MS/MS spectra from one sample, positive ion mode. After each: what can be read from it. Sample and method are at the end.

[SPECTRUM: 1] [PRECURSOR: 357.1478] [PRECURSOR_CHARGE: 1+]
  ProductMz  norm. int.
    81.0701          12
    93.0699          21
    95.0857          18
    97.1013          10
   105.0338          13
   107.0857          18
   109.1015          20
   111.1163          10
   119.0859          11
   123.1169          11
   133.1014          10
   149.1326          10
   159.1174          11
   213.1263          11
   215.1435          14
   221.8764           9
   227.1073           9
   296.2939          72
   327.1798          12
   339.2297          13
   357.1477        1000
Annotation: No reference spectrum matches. Formula: undetermined. Low-mass fragments fit 159.1174 C12H15+, 149.1326 C11H17+, 133.1014 C10H13+, 123.1169 C9H15+, 119.0859 C9H11+, 109.1015 C8H13+, 107.0857 C8H11+, 97.1013 C7H13+, 95.0857 C7H11+, 93.0699 C7H9+, 81.0701 C6H9+. Eluted at 10.5 min.

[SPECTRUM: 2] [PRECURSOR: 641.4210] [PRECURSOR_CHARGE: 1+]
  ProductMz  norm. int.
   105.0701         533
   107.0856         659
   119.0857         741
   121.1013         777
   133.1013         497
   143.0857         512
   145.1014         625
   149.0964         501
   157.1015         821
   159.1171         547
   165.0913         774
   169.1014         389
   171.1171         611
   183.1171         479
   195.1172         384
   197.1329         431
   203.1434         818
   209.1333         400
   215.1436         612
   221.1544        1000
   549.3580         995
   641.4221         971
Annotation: Composition C42H57O5+; not identified further. Class: Prenol lipids. (p = 0.95). Eluted at 10.6 min.
Annotated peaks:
- m/z 105.0701 C8H9+
- m/z 107.0856 C8H11+
- m/z 119.0857 C9H11+
- m/z 121.1013 C9H13+
- m/z 133.1013 C10H13+
- m/z 143.0857 C11H11+
- m/z 145.1014 C11H13+
- m/z 149.0964 C10H13O+
- m/z 157.1015 C12H13+
- m/z 159.1171 C12H15+
- m/z 165.0913 C10H13O2+
- m/z 169.1014 C13H13+
- m/z 171.1171 C13H15+
- m/z 183.1171 C14H15+
- m/z 195.1172 C15H15+
- m/z 197.1329 C15H17+
- m/z 203.1434 C14H19O+
- m/z 209.1333 C16H17+
- m/z 215.1436 C15H19O+
- m/z 221.1544 C14H21O2+
- m/z 549.3580 C35H49O5+ (loss of C7H8)
- m/z 641.4221 precursor
Chance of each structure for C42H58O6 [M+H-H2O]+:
- Fucoxanthin, CC(=O)OC1CC(C)(C)C(=C=CC(C)=CC=CC(C)=CC=CC=C(C)C=CC=C(C)C(=O)CC23OC2(C)CC(O)CC3(C)C)C(C)(O)C1 (0.23)
- not listed (0.77)

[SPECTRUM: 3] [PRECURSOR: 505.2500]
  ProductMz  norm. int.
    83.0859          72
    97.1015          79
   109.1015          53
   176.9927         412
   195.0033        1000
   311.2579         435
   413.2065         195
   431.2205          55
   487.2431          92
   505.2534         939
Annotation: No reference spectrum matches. Formula: undetermined. Low-mass fragments fit 109.1015 C8H13+, 97.1015 C7H13+, 83.0859 C6H11+. Eluted at 10.6 min.

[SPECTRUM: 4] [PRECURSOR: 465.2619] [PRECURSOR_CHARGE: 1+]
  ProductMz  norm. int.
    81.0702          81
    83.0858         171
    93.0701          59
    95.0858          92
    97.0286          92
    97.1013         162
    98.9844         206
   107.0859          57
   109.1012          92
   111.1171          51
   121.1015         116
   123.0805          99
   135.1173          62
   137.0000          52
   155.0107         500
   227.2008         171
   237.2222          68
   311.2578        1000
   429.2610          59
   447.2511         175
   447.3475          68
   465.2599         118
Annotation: Best ion formula, uncertain: C22H42O8P+. (p = 0.81). Eluted at 10.6 min.
Annotated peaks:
- m/z 81.0702 C6H9+
- m/z 83.0858 C6H11+
- m/z 93.0701 C7H9+
- m/z 95.0858 C7H11+
- m/z 97.0286 C5H5O2+
- m/z 97.1013 C7H13+
- m/z 98.9844 H4O4P+
- m/z 107.0859 C8H11+
- m/z 109.1012 C8H13+
- m/z 111.1171 C8H15+
- m/z 121.1015 C9H13+
- m/z 123.0805 C8H11O+
- m/z 135.1173 C10H15+
- m/z 137.0000 C3H6O4P+
- m/z 155.0107 C3H8O5P+
- m/z 227.2008 C14H27O2+
- m/z 237.2222 C16H29O+
- m/z 311.2578 C19H35O3+
- m/z 447.2511 C22H40O7P+ (loss of H2O)
- m/z 465.2599 precursor

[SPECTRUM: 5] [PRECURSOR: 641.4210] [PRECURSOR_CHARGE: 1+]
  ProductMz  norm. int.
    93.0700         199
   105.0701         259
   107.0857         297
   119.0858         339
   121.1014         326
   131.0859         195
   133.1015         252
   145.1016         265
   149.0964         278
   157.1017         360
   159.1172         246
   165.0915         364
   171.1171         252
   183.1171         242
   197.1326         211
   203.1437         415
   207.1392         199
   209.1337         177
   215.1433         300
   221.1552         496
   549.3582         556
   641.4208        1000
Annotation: Composition C42H57O5+; not identified further. Class: Prenol lipids. (p = 0.95). Eluted at 10.7 min.
Annotated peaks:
- m/z 93.0700 C7H9+
- m/z 105.0701 C8H9+
- m/z 107.0857 C8H11+
- m/z 119.0858 C9H11+
- m/z 121.1014 C9H13+
- m/z 131.0859 C10H11+
- m/z 133.1015 C10H13+
- m/z 145.1016 C11H13+
- m/z 149.0964 C10H13O+
- m/z 157.1017 C12H13+
- m/z 159.1172 C12H15+
- m/z 165.0915 C10H13O2+
- m/z 171.1171 C13H15+
- m/z 183.1171 C14H15+
- m/z 197.1326 C15H17+
- m/z 203.1437 C14H19O+
- m/z 207.1392 C13H19O2+
- m/z 209.1337 C16H17+
- m/z 215.1433 C15H19O+
- m/z 549.3582 C35H49O5+ (loss of C7H8)
- m/z 641.4208 precursor
Chance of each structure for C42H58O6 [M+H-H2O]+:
- Fucoxanthin, CC(=O)OC1CC(C)(C)C(=C=CC(C)=CC=CC(C)=CC=CC=C(C)C=CC=C(C)C(=O)CC23OC2(C)CC(O)CC3(C)C)C(C)(O)C1 (0.23)
- not listed (0.77)

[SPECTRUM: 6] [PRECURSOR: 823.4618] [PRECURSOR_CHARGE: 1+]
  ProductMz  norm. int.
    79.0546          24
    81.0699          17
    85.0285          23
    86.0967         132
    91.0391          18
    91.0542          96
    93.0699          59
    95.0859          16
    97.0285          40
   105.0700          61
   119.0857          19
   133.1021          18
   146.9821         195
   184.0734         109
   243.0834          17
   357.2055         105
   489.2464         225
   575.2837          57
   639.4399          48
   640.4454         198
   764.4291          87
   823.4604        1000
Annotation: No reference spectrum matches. Formula: undetermined. Low-mass fragments fit 119.0857 C9H11+, 105.0700 C8H9+, 97.0285 C5H5O2+, 95.0859 C7H11+, 93.0699 C7H9+, 91.0542 C7H7+, 91.0391 C3H7O3+, 86.0967 C5H12N+, 85.0285 C4H5O2+, 81.0699 C6H9+, 79.0546 C6H7+. Eluted at 10.7 min.

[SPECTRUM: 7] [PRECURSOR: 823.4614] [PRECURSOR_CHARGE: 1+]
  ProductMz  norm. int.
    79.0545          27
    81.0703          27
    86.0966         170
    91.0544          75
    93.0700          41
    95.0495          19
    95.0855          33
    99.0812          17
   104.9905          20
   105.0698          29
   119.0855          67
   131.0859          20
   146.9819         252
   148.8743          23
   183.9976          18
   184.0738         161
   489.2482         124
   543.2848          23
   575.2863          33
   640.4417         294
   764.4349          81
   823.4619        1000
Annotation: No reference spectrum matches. Formula: undetermined. Low-mass fragments fit 131.0859 C10H11+, 119.0855 C9H11+, 105.0698 C8H9+, 99.0812 C6H11O+, 95.0855 C7H11+, 95.0495 C6H7O+, 93.0700 C7H9+, 91.0544 C7H7+, 86.0966 C5H12N+, 81.0703 C6H9+, 79.0545 C6H7+. Eluted at 10.9 min.

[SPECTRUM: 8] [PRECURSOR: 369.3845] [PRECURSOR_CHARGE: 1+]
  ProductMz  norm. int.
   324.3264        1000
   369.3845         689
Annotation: Tentatively Stearamidopropyl dimethylamine, CCCCCCCCCCCCCCCCCC(=O)NCCCN(C)C or a related isomer (C23H48N2O, [M+H]+). Class: Fatty Acyls. (p = 0.52). Eluted at 10.9 min.
Annotated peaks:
- m/z 324.3264 C21H42NO+ (loss of C2H7N)
- m/z 369.3845 precursor
Chance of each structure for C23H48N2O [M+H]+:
- Stearamidopropyl dimethylamine, CCCCCCCCCCCCCCCCCC(=O)NCCCN(C)C (0.48)
- not listed (0.52)

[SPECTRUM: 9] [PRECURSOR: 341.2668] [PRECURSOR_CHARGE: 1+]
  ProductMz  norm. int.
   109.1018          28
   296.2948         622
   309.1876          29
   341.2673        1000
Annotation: Composition C18H38NaO4+; not identified further. Another ion of the same compound would help confirm this. Eluted at 10.9 min.

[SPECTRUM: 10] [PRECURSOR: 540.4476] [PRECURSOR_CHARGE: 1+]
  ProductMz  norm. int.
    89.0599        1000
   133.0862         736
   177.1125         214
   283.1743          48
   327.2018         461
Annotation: Tentatively CCCCCCCCCCCCCCOCCOCCOCCOCCOCCOCCOCCO or a related isomer (C28H58O8, [M+NH4]+). Class: Organooxygen compounds. (p = 0.61). Eluted at 11.2 min.
Annotated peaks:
- m/z 327.2018 C14H31O8+
Chance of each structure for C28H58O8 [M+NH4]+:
- CCCCCCCCCCCCCCOCCOCCOCCOCCOCCOCCOCCO (0.61)
- not listed (0.39)

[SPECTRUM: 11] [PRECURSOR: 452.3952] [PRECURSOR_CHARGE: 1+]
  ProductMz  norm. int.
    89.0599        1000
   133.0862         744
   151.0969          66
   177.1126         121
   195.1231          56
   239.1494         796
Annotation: [M+NH4]+ of C24H50O6; probably CCCCCCCCCCCCCCOCCOCCOCCOCCOCCO or a near isomer. Class: Organooxygen compounds. (p = 0.75). Eluted at 11.2 min.
Annotated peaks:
- m/z 151.0969 C6H15O4+
- m/z 195.1231 C8H19O5+
- m/z 239.1494 C10H23O6+
Chance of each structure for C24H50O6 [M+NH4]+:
- CCCCCCCCCCCCCCOCCOCCOCCOCCOCCO (0.75)
- not listed (0.25)

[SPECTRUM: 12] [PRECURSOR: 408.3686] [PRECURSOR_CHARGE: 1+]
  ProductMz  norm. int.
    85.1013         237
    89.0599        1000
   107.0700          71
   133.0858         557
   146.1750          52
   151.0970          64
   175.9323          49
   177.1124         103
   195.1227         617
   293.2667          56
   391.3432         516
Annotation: Tentatively 2-[2-[2-(2-tetradecoxyethoxy)ethoxy]ethoxy]ethanol, CCCCCCCCCCCCCCOCCOCCOCCOCCO or a related isomer (C22H46O5, [M+NH4]+). Class: Organooxygen compounds. (p = 0.68). Eluted at 11.4 min.
Annotated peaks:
- m/z 85.1013 C6H13+
- m/z 107.0700 C4H11O3+
- m/z 151.0970 C6H15O4+
- m/z 195.1227 C8H19O5+
- m/z 391.3432 C22H47O5+ (loss of NH3)
Chance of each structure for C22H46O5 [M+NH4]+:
- 2-[2-[2-(2-tetradecoxyethoxy)ethoxy]ethoxy]ethanol, CCCCCCCCCCCCCCOCCOCCOCCOCCO (0.68)
- not listed (0.32)

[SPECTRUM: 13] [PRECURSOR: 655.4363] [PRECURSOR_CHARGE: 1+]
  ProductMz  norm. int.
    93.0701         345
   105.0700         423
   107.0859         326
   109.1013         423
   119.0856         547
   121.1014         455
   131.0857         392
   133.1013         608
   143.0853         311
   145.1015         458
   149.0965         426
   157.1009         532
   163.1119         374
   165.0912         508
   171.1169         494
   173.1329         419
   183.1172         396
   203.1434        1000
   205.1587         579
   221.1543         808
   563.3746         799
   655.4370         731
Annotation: Best ion formula, uncertain: C43H59O5+. (p = 0.58). Eluted at 11.6 min.
Annotated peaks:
- m/z 93.0701 C7H9+
- m/z 105.0700 C8H9+
- m/z 107.0859 C8H11+
- m/z 109.1013 C8H13+
- m/z 119.0856 C9H11+
- m/z 121.1014 C9H13+
- m/z 131.0857 C10H11+
- m/z 133.1013 C10H13+
- m/z 143.0853 C11H11+
- m/z 145.1015 C11H13+
- m/z 149.0965 C10H13O+
- m/z 157.1009 C12H13+
- m/z 163.1119 C11H15O+
- m/z 165.0912 C10H13O2+
- m/z 171.1169 C13H15+
- m/z 173.1329 C13H17+
- m/z 183.1172 C14H15+
- m/z 203.1434 C14H19O+
- m/z 205.1587 C14H21O+
- m/z 221.1543 C14H21O2+
- m/z 563.3746 C36H51O5+ (loss of C7H8)
- m/z 655.4370 precursor

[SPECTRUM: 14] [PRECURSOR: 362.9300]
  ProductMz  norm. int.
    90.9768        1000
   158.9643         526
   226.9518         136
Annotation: Probably not a sample metabolite as such: salt cluster ion, C2H9O10SNa6+. (p = 0.97). Eluted at 11.6 min.

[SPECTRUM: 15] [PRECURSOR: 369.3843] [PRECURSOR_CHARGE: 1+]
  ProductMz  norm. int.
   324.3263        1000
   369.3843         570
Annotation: Tentatively Stearamidopropyl dimethylamine, CCCCCCCCCCCCCCCCCC(=O)NCCCN(C)C or a related isomer (C23H48N2O, [M+H]+). Class: Fatty Acyls. (p = 0.68). Eluted at 11.7 min.
Annotated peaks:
- m/z 324.3263 C21H42NO+ (loss of C2H7N)
- m/z 369.3843 precursor
Chance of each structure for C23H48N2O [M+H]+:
- Stearamidopropyl dimethylamine, CCCCCCCCCCCCCCCCCC(=O)NCCCN(C)C (0.68)
- not listed (0.32)

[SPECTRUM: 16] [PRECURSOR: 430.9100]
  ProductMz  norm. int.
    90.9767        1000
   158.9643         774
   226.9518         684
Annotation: Reads as inorganic or metal-containing ion. (p = 0.80). Eluted at 11.7 min.

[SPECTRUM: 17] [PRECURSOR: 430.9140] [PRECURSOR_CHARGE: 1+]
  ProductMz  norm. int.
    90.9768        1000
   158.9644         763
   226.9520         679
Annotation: Probably not a sample metabolite as such: salt cluster ion, C6H6O12Na7+. (p = 0.84). Eluted at 11.8 min.

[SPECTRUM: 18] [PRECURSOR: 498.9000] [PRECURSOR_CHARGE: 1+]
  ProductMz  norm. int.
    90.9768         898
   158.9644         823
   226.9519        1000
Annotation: Probably not a sample metabolite as such: salt cluster ion, C7H3O10F6Na6+. (p = 0.96). Eluted at 11.8 min.

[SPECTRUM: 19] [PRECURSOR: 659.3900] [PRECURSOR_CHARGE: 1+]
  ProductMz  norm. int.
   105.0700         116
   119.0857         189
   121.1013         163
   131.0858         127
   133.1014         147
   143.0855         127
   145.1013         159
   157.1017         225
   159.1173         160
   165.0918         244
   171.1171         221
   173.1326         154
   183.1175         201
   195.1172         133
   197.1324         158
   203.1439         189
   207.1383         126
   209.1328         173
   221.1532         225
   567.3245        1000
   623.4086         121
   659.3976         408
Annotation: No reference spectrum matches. Candidate ion formulas, none certain: C48H51O2+, score 0.09. Low-mass fragments fit 173.1326 C13H17+, 171.1171 C13H15+, 165.0918 C10H13O2+, 159.1173 C12H15+, 157.1017 C12H13+, 145.1013 C11H13+, 143.0855 C11H11+, 133.1014 C10H13+, 131.0858 C10H11+, 121.1013 C9H13+, 119.0857 C9H11+, 105.0700 C8H9+. Eluted at 11.8 min.

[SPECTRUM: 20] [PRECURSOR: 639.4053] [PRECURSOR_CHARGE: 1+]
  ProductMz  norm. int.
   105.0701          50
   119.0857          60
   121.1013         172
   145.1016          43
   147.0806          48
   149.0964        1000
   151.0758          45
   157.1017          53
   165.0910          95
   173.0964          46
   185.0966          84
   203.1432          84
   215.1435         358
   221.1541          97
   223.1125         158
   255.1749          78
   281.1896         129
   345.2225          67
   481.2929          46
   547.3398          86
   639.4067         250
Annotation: Best ion formula, uncertain: C42H55O5+. (p = 0.58). Eluted at 11.8 min.
Annotated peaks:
- m/z 105.0701 C8H9+
- m/z 119.0857 C9H11+
- m/z 121.1013 C9H13+
- m/z 145.1016 C11H13+
- m/z 147.0806 C10H11O+
- m/z 149.0964 C10H13O+
- m/z 151.0758 C9H11O2+
- m/z 157.1017 C12H13+
- m/z 165.0910 C10H13O2+
- m/z 173.0964 C12H13O+
- m/z 185.0966 C13H13O+
- m/z 203.1432 C14H19O+
- m/z 215.1435 C15H19O+
- m/z 221.1541 C14H21O2+
- m/z 223.1125 C16H15O+
- m/z 255.1749 C18H23O+
- m/z 281.1896 C20H25O+
- m/z 345.2225 C25H29O+
- m/z 639.4067 precursor

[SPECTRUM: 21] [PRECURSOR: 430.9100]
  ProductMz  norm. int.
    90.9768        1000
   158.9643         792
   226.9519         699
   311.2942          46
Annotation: Reads as inorganic or metal-containing ion. (p = 0.80). Eluted at 11.9 min.

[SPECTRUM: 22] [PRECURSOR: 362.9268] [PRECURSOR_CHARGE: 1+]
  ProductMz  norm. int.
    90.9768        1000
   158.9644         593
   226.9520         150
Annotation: Probably not a sample metabolite as such: salt cluster ion, C5H5O10Na6+. (p = 0.94). Eluted at 11.9 min.

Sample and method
Source: Pseudo-nitzschia multiseries
Mass spectrometer: Q-Exactive
Material: culture dissolved organic matter
Extract: unfiltered
Dataset: Pseudonitzschia Metabolomes
Tags: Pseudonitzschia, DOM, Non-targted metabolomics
